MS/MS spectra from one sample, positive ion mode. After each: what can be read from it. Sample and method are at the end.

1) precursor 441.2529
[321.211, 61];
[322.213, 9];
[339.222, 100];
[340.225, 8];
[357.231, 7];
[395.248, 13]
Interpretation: Precursor loses CH2O2 to 395.248. Candidate ion formulas, none certain: C20H43O6P2+, score 0.38; C21H37N4O4S+, score 0.11. Eluted at 7.8 min.

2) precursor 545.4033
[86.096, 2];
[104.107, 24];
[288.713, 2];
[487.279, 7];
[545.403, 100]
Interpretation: Ion formula C28H58NaO8+; adduct and structure open. This ion alone may not settle the call. Eluted at 7.8 min.

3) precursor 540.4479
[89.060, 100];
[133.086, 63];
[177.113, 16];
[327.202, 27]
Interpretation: [M+NH4]+ of C28H58O8; a weak lead is CCCCCCCCCCCCCCOCCOCCOCCOCCOCCOCCOCCO or something close to it. Class: Organooxygen compounds. Eluted at 7.8 min.
Possible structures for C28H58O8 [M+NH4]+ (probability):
- CCCCCCCCCCCCCCOCCOCCOCCOCCOCCOCCOCCO: 0.61
- none of these: 0.39
Fragment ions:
- 327.202 = C14H31O8+

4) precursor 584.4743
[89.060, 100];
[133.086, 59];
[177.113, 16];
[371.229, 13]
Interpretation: [M+NH4]+ of C30H62O9; a weak lead is CCCCCCCCCCCCCCOCCOCCOCCOCCOCCOCCOCCOCCO or something close to it. Class: Organooxygen compounds. Eluted at 7.7 min.
Possible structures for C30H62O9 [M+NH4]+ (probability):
- CCCCCCCCCCCCCCOCCOCCOCCOCCOCCOCCOCCOCCO: 0.60
- none of these: 0.40
Fragment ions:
- 89.060 = C4H9O2+
- 133.086 = C6H13O3+
- 177.113 = C8H17O4+
- 371.229 = C16H35O9+

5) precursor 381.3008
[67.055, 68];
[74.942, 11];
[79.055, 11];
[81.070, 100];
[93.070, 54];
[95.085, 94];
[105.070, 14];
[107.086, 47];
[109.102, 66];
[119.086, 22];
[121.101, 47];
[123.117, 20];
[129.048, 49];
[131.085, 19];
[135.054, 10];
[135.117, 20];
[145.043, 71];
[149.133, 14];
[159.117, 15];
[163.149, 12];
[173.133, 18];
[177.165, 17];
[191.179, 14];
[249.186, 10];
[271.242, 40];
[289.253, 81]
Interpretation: Ion C23H41O4+, likely [M+H]+ of C23H40O4; structure open. Eluted at 7.6 min.
Fragment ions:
- 67.055 = C5H7+
- 79.055 = C6H7+
- 81.070 = C6H9+
- 93.070 = C7H9+
- 95.085 = C7H11+
- 105.070 = C8H9+
- 107.086 = C8H11+
- 109.102 = C8H13+
- 119.086 = C9H11+
- 121.101 = C9H13+
- 123.117 = C9H15+
- 131.085 = C10H11+
- 135.117 = C10H15+
- 149.133 = C11H17+
- 159.117 = C12H15+
- 163.149 = C12H19+
- 173.133 = C13H17+
- 177.165 = C13H21+
- 191.179 = C14H23+ (C9H18O4 lost)
- 249.186 = C16H25O2+ (C7H16O2 lost)
- 271.242 = C20H31+ (C3H10O4 lost)
- 289.253 = C20H33O+ (C3H8O3 lost)

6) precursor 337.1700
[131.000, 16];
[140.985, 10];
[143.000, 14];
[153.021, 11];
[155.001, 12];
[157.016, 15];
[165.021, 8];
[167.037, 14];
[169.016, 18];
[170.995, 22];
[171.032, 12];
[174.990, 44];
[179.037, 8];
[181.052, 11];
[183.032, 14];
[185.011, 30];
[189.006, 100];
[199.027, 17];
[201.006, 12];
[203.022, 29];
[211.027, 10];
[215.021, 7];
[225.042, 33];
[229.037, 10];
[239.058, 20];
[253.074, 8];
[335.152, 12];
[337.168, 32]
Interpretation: Probably not a sample metabolite as such: nickel adduct ion, NiC15H35O2S+. Eluted at 7.9 min.

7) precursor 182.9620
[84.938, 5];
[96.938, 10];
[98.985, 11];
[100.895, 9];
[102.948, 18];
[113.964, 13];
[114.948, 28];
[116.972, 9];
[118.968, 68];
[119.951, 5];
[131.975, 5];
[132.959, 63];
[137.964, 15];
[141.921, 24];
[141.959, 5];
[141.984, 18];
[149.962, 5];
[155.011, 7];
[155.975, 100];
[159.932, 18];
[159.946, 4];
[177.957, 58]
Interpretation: Reads as inorganic or metal-containing ion. Eluted at 7.8 min.

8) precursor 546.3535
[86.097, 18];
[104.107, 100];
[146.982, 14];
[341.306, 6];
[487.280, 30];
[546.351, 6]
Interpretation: Ion C26H54NNaO7P+, likely [M+Na]+ of C26H54NO7P; structure open. Class: Glycerophospholipids. Eluted at 7.9 min.
Fragment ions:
- 86.097 = C5H12N+
- 104.107 = C5H14NO+
- 146.982 = C2H5NaO4P+
- 341.306 = C21H41O3+
- 487.280 = C23H45NaO7P+ (C3H9N lost)
- 546.351 = precursor

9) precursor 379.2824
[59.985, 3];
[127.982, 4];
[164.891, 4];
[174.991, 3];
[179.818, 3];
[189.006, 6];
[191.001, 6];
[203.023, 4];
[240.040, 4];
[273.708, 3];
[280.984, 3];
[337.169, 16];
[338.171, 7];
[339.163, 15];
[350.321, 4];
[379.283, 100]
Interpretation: Ion formula C21H40NaO4+; adduct and structure open. This ion alone may not settle the call. Eluted at 7.9 min.

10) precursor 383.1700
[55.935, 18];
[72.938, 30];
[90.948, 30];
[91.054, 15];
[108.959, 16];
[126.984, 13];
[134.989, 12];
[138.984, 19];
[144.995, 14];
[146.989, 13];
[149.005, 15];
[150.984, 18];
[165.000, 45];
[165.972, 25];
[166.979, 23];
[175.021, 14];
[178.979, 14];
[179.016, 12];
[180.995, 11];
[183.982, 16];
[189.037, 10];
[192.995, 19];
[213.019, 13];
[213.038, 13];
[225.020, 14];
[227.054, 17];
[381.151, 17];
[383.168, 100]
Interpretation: Probably not a sample metabolite as such: iron adduct ion, FeC13H33N3O6+. This scan alone may not settle the call. Eluted at 7.7 min.

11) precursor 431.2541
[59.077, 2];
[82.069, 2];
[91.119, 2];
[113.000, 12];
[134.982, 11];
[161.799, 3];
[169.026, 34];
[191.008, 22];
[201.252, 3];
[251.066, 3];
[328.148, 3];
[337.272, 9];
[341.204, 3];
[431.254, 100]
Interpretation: Ion formula probably C20H41NaO6P+. Eluted at 7.8 min.
Possible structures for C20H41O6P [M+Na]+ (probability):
- CCCCCCCCCCCCCCCC1OCC(COP(=O)(O)OC)O1 (in silico): 0.13
- none of these: 0.87
Fragment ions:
- 134.982 = CH5NaO4P+
- 191.008 = C4H9NaO5P+
- 251.066 = C7H17NaO6P+ (C13H24 lost)
- 337.272 = C19H38NaO3+ (CH3O3P lost)
- 431.254 = precursor

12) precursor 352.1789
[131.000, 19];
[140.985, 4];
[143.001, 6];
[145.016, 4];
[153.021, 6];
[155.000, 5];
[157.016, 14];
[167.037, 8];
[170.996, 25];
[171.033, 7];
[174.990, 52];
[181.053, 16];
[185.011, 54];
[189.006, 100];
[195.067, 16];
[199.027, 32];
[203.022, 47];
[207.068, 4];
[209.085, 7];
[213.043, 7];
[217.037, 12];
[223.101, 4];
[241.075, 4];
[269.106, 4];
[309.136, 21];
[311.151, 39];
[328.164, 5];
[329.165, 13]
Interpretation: Reads as metal adduct ion. Eluted at 7.7 min.

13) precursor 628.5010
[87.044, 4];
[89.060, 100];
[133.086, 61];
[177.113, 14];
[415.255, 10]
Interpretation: [M+NH4]+ of C32H66O10; a weak lead is CCCCCCCCCCCCCCOCCOCCOCCOCCOCCOCCOCCOCCOCCO or something close to it. Class: Organooxygen compounds. Eluted at 7.7 min.
Possible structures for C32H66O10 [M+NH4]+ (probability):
- CCCCCCCCCCCCCCOCCOCCOCCOCCOCCOCCOCCOCCOCCO: 0.66
- none of these: 0.34
Fragment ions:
- 89.060 = C4H9O2+
- 133.086 = C6H13O3+
- 177.113 = C8H17O4+
- 415.255 = C18H39O10+

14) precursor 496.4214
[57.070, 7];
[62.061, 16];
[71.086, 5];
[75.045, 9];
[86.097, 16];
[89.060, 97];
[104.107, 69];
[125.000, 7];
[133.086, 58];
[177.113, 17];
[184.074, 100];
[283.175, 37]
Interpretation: By mass alone: 133.086 C6H13O3+, 104.107 C5H14NO+, 89.060 C4H9O2+, 86.097 C5H12N+, 75.045 C3H7O2+, 62.061 C2H8NO+, 57.070 C4H9+. Possible markers: 133.086 (polyethylene glycol unit), 104.107 (choline), 89.060 (polyethylene glycol unit). Eluted at 7.8 min.

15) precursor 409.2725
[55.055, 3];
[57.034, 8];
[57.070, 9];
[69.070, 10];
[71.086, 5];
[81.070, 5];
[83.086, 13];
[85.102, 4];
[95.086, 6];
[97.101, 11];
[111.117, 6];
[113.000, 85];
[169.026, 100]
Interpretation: Ion C20H42O6P+, likely [M+H]+ of C20H41O6P; structure open. Eluted at 7.6 min.
Possible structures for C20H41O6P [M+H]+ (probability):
- CCCCCCCCCCCCCCCC1OCC(COP(=O)(O)OC)O1 (in silico): 0.19
- none of these: 0.81
Fragment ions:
- 57.034 = C3H5O+
- 57.070 = C4H9+
- 69.070 = C5H9+
- 71.086 = C5H11+
- 81.070 = C6H9+
- 83.086 = C6H11+
- 85.102 = C6H13+
- 95.086 = C7H11+
- 97.101 = C7H13+
- 111.117 = C8H15+
- 113.000 = CH6O4P+
- 169.026 = C4H10O5P+

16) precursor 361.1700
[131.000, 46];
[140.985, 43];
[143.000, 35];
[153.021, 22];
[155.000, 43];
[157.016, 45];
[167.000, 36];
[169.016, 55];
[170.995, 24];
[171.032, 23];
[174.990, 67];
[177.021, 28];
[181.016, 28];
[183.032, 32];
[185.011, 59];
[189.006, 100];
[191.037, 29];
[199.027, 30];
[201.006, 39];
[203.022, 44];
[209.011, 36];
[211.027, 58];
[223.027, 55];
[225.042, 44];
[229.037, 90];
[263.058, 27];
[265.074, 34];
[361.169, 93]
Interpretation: Probably not a sample metabolite as such: nickel adduct ion, NiC17H35O2S+. Eluted at 7.8 min.

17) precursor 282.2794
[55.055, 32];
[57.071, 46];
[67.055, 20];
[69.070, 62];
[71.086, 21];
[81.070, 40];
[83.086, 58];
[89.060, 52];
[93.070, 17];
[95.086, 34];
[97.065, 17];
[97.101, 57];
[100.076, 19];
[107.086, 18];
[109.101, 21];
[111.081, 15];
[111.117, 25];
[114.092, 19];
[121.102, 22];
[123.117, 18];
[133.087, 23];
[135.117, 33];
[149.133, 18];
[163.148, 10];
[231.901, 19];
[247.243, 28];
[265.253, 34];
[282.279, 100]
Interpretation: Ion formula C18H36NO+; adduct and structure open. Class: Fatty Acyls. Eluted at 7.8 min.
Fragment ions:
- 55.055 = C4H7+
- 57.071 = C4H9+
- 67.055 = C5H7+
- 69.070 = C5H9+
- 71.086 = C5H11+
- 81.070 = C6H9+
- 83.086 = C6H11+ (C12H25NO lost)
- 93.070 = C7H9+ (C11H27NO lost)
- 95.086 = C7H11+ (C11H25NO lost)
- 97.065 = C6H9O+ (C12H27N lost)
- 97.101 = C7H13+ (C11H23NO lost)
- 100.076 = C5H10NO+ (C13H26 lost)
- 107.086 = C8H11+ (C10H25NO lost)
- 109.101 = C8H13+ (C10H23NO lost)
- 111.081 = C7H11O+ (C11H25N lost)
- 111.117 = C8H15+ (C10H21NO lost)
- 114.092 = C6H12NO+ (C12H24 lost)
- 121.102 = C9H13+ (C9H23NO lost)
- 123.117 = C9H15+ (C9H21NO lost)
- 135.117 = C10H15+ (C8H21NO lost)
- 149.133 = C11H17+ (C7H19NO lost)
- 247.243 = C18H31+ (H2O + NH3 lost)
- 265.253 = C18H33O+ (NH3 lost)
- 282.279 = precursor

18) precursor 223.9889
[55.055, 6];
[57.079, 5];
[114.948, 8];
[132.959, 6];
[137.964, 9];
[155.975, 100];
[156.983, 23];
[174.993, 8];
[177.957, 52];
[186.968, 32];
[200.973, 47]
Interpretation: Reads as inorganic or metal-containing ion. Eluted at 7.6 min.

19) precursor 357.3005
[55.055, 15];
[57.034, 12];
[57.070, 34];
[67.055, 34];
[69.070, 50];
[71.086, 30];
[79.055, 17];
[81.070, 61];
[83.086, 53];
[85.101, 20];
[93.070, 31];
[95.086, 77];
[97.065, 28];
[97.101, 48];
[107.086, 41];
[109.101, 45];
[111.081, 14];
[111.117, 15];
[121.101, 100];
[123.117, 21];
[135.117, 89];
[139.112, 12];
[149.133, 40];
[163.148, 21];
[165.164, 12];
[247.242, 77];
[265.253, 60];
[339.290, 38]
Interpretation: Tentatively the lipid MG 18:1 (C21H40O4, [M+H]+). Eluted at 7.8 min.
Fragment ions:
- 55.055 = C4H7+
- 57.034 = C3H5O+
- 57.070 = C4H9+
- 67.055 = C5H7+
- 69.070 = C5H9+
- 71.086 = C5H11+
- 79.055 = C6H7+
- 81.070 = C6H9+
- 83.086 = C6H11+
- 85.101 = C6H13+
- 93.070 = C7H9+
- 95.086 = C7H11+
- 97.065 = C6H9O+
- 97.101 = C7H13+
- 107.086 = C8H11+
- 109.101 = C8H13+
- 111.081 = C7H11O+
- 111.117 = C8H15+
- 121.101 = C9H13+
- 123.117 = C9H15+
- 135.117 = C10H15+
- 139.112 = C9H15O+
- 149.133 = C11H17+
- 163.148 = C12H19+ (C9H22O4 lost)
- 165.164 = C12H21+ (C9H20O4 lost)
- 247.242 = C18H31+ (C3H10O4 lost)
- 265.253 = C18H33O+ (C3H8O3 lost)
- 339.290 = C21H39O3+ (H2O lost)

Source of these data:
Species: Mus musculus
Acquired on: Q Exactive
Preparation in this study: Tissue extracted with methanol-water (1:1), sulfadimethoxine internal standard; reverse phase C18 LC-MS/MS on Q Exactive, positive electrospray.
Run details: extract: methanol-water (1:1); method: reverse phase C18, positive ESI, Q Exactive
Data set: ABX 3D Mouse Plates 1-16
